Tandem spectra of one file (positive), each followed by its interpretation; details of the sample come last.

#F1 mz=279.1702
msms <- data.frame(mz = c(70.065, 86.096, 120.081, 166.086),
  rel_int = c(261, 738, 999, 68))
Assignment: [M+H]+ of C15H22N2O3; a weak lead is H-Leu-Phe-OH, CC(C)CC(N)C(=O)NC(Cc1ccccc1)C(=O)O or something close to it. Likely class: Carboxylic acids and derivatives. Eluted at 165 s.
Peak formulas, by exact mass: m/z 166.086 C9H12NO2+; m/z 120.081 C8H10N+; m/z 86.096 C5H12N+; m/z 70.065 C4H8N+
Structure candidates for C15H22N2O3 [M+H]+, most likely first: H-Leu-Phe-OH, CC(C)CC(N)C(=O)NC(Cc1ccccc1)C(=O)O 52%; H-Ile-Phe, CCC(C)C(N)C(=O)NC(Cc1ccccc1)C(=O)O 6%; none of these 42%

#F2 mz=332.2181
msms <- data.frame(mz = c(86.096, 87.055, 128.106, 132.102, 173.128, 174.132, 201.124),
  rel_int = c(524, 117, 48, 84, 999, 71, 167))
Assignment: [M+H]+ of C15H29N3O5; a weak lead is Ser-Ile-Leu, CCC(C)C(NC(=O)C(N)CO)C(=O)NC(CC(C)C)C(=O)O or something close to it. Likely class: Carboxylic acids and derivatives. Eluted at 165 s.
Peak formulas, by exact mass: m/z 201.124 C9H17N2O3+; m/z 173.128 C8H17N2O2+; m/z 132.102 C6H14NO2+; m/z 128.106 C7H14NO+; m/z 87.055 C3H7N2O+; m/z 86.096 C5H12N+
Structure candidates for C15H29N3O5 [M+H]+, most likely first: Ser-Ile-Ile, CCC(C)C(NC(=O)C(NC(=O)C(N)CO)C(C)CC)C(=O)O 16%; Ser-Ile-Leu, CCC(C)C(NC(=O)C(N)CO)C(=O)NC(CC(C)C)C(=O)O 10%; Ser-Leu-Leu, CC(C)CC(NC(=O)C(CC(C)C)NC(=O)C(N)CO)C(=O)O 4%; Ser-Leu-Ile, CCC(C)C(NC(=O)C(CC(C)C)NC(=O)C(N)CO)C(=O)O 4%; none of these 66%

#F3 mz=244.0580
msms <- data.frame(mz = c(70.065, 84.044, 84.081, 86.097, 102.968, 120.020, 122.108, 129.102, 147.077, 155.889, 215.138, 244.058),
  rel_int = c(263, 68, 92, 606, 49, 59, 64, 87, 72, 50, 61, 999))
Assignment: Composition C11H11NNaO4+; not identified further. This ion alone may not settle the call. Eluted at 165 s.

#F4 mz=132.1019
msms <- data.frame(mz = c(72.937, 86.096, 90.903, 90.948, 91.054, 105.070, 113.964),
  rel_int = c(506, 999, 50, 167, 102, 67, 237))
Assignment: Composition C6H14NO2+; not identified further. May be an in-source fragment. Eluted at 168 s.

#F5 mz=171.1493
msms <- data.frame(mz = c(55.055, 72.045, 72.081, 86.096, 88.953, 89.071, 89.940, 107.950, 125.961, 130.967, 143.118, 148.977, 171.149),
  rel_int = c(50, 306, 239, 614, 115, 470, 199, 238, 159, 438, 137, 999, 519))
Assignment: Tentative composition C9H19N2O+. Eluted at 169 s.

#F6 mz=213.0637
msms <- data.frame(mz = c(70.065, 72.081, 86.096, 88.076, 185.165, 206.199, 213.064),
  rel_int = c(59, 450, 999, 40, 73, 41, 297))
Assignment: Tentative composition C10H10N2NaO2+. This ion alone may not settle the call. Much of the strong signal is not assigned to this ion. Eluted at 172 s.

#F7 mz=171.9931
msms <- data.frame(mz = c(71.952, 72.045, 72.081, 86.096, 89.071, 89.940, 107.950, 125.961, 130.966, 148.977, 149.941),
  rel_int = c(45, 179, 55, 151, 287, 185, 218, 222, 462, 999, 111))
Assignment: Likely inorganic or metal-containing ion. Eluted at 174 s.

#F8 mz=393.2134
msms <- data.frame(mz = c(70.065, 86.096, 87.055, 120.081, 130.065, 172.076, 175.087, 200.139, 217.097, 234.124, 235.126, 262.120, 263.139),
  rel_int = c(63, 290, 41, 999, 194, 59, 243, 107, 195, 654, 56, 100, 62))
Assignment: [M+H]+ of C19H28N4O5; a weak lead is Asn-Phe-Leu, CC(C)CC(NC(=O)C(Cc1ccccc1)NC(=O)C(N)CC(N)=O)C(=O)O or something close to it. Likely class: Polypeptides. Eluted at 177 s.
Peak formulas, by exact mass: m/z 263.139 C14H19N2O3+; m/z 234.124 C12H16N3O2+; m/z 217.097 C12H13N2O2+; m/z 200.139 C9H18N3O2+; m/z 175.087 C10H11N2O+; m/z 172.076 C11H10NO+; m/z 130.065 C9H8N+; m/z 120.081 C8H10N+; m/z 87.055 C3H7N2O+; m/z 86.096 C5H12N+; m/z 70.065 C4H8N+
Structure candidates for C19H28N4O5 [M+H]+, most likely first: Asn-Phe-Leu, CC(C)CC(NC(=O)C(Cc1ccccc1)NC(=O)C(N)CC(N)=O)C(=O)O 32%; Asn-Phe-Ile, CCC(C)C(NC(=O)C(Cc1ccccc1)NC(=O)C(N)CC(N)=O)C(=O)O 9%; none of these 59%

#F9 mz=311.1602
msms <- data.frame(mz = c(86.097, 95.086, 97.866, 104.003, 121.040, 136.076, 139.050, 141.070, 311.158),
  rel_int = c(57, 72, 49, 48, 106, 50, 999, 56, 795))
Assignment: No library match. Ranked ion formulas (unconfirmed): C15H23N2O5+ (84% of fragment height). If right, neutral C15H22N2O5, [M+H]+. If C15H23N2O5+: fragments: 141.070 C11H9+, 139.050 C6H7N2O2+, 136.076 C8H10NO+, 121.040 C6H5N2O+, 95.086 C7H11+, 86.097 C5H12N+. Eluted at 177 s.

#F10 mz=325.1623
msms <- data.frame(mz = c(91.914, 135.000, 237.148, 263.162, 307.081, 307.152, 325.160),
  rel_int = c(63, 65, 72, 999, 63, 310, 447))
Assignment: Tentative composition C15H26NaO6+. Eluted at 178 s.
Peak formulas, by exact mass: m/z 325.160 C15H26NaO6+ precursor; m/z 307.152 C15H24NaO5+; m/z 263.162 C14H24NaO3+; m/z 237.148 C14H21O3+

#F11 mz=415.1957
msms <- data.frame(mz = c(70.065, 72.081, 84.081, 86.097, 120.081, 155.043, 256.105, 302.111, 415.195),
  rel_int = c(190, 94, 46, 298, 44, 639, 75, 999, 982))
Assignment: Likely formula C19H28N4O5 ([M+Na]+, ion C19H28N4NaO5+). Likely class: Polypeptides. Eluted at 178 s.
Peak formulas, by exact mass: m/z 415.195 C19H28N4NaO5+ precursor; m/z 302.111 C13H17N3NaO4+; m/z 256.105 C12H15N3NaO2+; m/z 155.043 C4H8N2NaO3+; m/z 120.081 C8H10N+; m/z 86.097 C5H12N+; m/z 84.081 C5H10N+; m/z 72.081 C4H10N+; m/z 70.065 C4H8N+

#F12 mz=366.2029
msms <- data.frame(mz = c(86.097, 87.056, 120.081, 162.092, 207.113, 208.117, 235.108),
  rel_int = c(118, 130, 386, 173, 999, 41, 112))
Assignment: Likely formula C18H27N3O5 ([M+H]+, ion C18H28N3O5+). Eluted at 179 s.
Peak formulas, by exact mass: m/z 235.108 C12H15N2O3+; m/z 207.113 C11H15N2O2+; m/z 162.092 C10H12NO+; m/z 120.081 C8H10N+; m/z 87.056 C3H7N2O+; m/z 86.097 C5H12N+
Structure candidates for C18H27N3O5 [M+H]+, most likely first: Ser-Phe-Leu, CC(C)CC(NC(=O)C(Cc1ccccc1)NC(=O)C(N)CO)C(=O)O 20%; Ser-Phe-Ile, CCC(C)C(NC(=O)C(Cc1ccccc1)NC(=O)C(N)CO)C(=O)O 14%; none of these 66%

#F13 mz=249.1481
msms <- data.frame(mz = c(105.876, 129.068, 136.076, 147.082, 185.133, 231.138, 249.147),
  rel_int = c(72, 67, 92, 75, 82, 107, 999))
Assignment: Composition C15H21O3+; not identified further. Eluted at 180 s.

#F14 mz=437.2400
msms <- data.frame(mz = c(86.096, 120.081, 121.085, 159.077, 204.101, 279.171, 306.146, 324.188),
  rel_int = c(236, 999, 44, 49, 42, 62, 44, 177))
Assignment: Likely formula C21H32N4O6 ([M+H]+, ion C21H33N4O6+). Likely class: Polypeptides. A better scan would help confirm this. Eluted at 184 s.
Peak formulas, by exact mass: m/z 306.146 C15H20N3O4+; m/z 279.171 C15H23N2O3+; m/z 204.101 C12H14NO2+; m/z 159.077 C6H11N2O3+; m/z 120.081 C8H10N+; m/z 86.096 C5H12N+

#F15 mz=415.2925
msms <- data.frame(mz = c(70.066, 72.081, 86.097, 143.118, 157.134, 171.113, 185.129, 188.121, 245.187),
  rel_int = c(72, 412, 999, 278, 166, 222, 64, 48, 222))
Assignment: [M+H]+ of C20H38N4O5; a weak lead is CC(C)CC(NC(=O)C(CC(C)C)NC(=O)C(NC(=O)C(C)N)C(C)C)C(=O)O or something close to it. Likely class: Polypeptides. Eluted at 185 s.
Peak formulas, by exact mass: m/z 245.187 C12H25N2O3+; m/z 185.129 C9H17N2O2+; m/z 171.113 C8H15N2O2+; m/z 157.134 C8H17N2O+; m/z 143.118 C7H15N2O+; m/z 86.097 C5H12N+; m/z 72.081 C4H10N+; m/z 70.066 C4H8N+

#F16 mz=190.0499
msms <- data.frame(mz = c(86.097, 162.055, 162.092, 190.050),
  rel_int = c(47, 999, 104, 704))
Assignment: [M+H]+ of C10H7NO3; best candidate, uncertain: Kynurenic acid, O=C(O)c1cc(=O)c2ccccc2[nH]1. Likely class: Quinolines and derivatives. Eluted at 186 s.
Peak formulas, by exact mass: m/z 190.050 C10H8NO3+ precursor; m/z 162.055 C9H8NO2+
Structure candidates for C10H7NO3 [M+H]+, most likely first: Kynurenic acid, O=C(O)c1cc(=O)c2ccccc2[nH]1 52%; 8-hydroxy-2-quinolinecarboxylic acid, O=C(O)c1ccc2cccc(O)c2n1 7%; none of these 41%

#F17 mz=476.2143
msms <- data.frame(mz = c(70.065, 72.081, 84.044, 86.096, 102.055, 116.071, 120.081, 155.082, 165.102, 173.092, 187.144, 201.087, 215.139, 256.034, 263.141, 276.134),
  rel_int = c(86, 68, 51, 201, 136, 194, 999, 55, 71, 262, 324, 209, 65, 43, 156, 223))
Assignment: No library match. Formula: undetermined. Low-mass fragments fit 173.092 C7H13N2O3+, 165.102 C9H13N2O+, 155.082 C7H11N2O2+, 120.081 C8H10N+, 116.071 C5H10NO2+, 102.055 C4H8NO2+, 86.096 C5H12N+, 84.044 C4H6NO+, 72.081 C4H10N+, 70.065 C4H8N+. Commonly read as 120.081 (phenylalanine immonium), 86.096 (leucine or isoleucine immonium), though other structures fit. Eluted at 186 s.

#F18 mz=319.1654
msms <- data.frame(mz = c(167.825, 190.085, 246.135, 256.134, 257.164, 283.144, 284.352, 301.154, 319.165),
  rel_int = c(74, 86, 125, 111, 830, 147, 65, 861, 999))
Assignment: Tentative composition C17H23N2O4+. Eluted at 188 s.
Peak formulas, by exact mass: m/z 319.165 C17H23N2O4+ precursor; m/z 301.154 C17H21N2O3+; m/z 283.144 C17H19N2O2+; m/z 257.164 C16H21N2O+; m/z 256.134 C16H18NO2+; m/z 190.085 C11H12NO2+
Structure candidates for C17H22N2O4 [M+H]+, most likely first: CCc1c(Cc2[nH]c(C(=O)O)c(C)c2CC)[nH]c(C(=O)O)c1C 15%; Cc1[nH]c(C(=O)O)c(C)c1CCCc1c(C)[nH]c(C(=O)O)c1C 4%; none of these 81%

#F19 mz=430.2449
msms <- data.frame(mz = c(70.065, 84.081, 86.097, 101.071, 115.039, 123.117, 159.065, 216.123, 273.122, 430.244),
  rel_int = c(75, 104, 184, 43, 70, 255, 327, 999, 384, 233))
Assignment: Tentative composition C21H36NO8+. A better scan would help confirm this. Eluted at 188 s.
Peak formulas, by exact mass: m/z 430.244 C21H36NO8+ precursor; m/z 216.123 C10H18NO4+; m/z 159.065 C7H11O4+; m/z 123.117 C9H15+; m/z 115.039 C5H7O3+; m/z 86.097 C5H12N+; m/z 84.081 C5H10N+; m/z 70.065 C4H8N+
Structure candidates for C21H35NO8 [M+H]+, most likely first: COC(=O)CCC(=O)OCCN1C(C)(C)CC(OC(=O)CCC(=O)OC)CC1(C)C 42%; none of these 58%

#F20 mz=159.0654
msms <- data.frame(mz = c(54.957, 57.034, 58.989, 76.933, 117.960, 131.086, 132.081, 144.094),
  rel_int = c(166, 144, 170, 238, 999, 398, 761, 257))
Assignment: Tentative composition C7H11O4+. A better scan would help confirm this. Eluted at 189 s.

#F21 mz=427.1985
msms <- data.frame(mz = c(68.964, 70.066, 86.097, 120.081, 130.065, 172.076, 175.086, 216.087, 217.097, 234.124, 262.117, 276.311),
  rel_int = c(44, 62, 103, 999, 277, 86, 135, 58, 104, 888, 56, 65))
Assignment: Likely Asn-Phe-Phe, NC(=O)CC(N)C(=O)NC(Cc1ccccc1)C(=O)NC(Cc1ccccc1)C(=O)O or a close isomer (C22H26N4O5, [M+H]+). Eluted at 190 s.
Peak formulas, by exact mass: m/z 234.124 C12H16N3O2+; m/z 217.097 C12H13N2O2+; m/z 216.087 C9H14NO5+; m/z 175.086 C10H11N2O+; m/z 172.076 C11H10NO+; m/z 130.065 C9H8N+; m/z 120.081 C8H10N+; m/z 86.097 C5H12N+; m/z 70.066 C4H8N+
Structure candidates for C22H26N4O5 [M+H]+, most likely first: Asn-Phe-Phe, NC(=O)CC(N)C(=O)NC(Cc1ccccc1)C(=O)NC(Cc1ccccc1)C(=O)O 74%; none of these 26%

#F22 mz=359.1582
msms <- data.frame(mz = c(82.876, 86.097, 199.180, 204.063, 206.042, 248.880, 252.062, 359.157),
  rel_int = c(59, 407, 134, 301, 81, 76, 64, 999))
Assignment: Likely formula C17H24N2O5 ([M+Na]+, ion C17H24N2NaO5+). A better scan would help confirm this. Eluted at 191 s.
Peak formulas, by exact mass: m/z 359.157 C17H24N2NaO5+ precursor; m/z 206.042 C8H9NNaO4+; m/z 204.063 C9H11NNaO3+; m/z 86.097 C5H12N+

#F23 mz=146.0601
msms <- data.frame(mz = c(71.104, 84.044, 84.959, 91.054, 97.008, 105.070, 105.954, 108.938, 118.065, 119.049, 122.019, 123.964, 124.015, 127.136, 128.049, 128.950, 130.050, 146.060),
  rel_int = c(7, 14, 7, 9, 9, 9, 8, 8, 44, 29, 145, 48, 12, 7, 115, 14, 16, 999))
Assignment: Composition C9H8NO+; not identified further. Eluted at 192 s.

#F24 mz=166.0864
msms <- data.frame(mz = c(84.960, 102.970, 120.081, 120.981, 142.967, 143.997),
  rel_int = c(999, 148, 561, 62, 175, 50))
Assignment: Composition C9H12NO2+; not identified further. Much of the strong signal is not assigned to this ion. Eluted at 192 s.

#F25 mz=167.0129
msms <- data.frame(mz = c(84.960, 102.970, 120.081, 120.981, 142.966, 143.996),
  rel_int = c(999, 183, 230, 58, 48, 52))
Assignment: Reads as calcium adduct ion (CaC5H7N2O2+). Eluted at 194 s.

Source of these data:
Organism or sample type: Rattus
Acquired on: Q Exactive
Study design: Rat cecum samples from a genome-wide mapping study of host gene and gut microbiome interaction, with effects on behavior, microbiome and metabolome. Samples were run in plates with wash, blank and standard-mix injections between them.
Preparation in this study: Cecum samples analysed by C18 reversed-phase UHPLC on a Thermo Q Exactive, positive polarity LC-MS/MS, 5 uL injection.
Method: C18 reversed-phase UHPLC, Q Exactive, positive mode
Material: cecum
Study: SEED - Rat Cecum
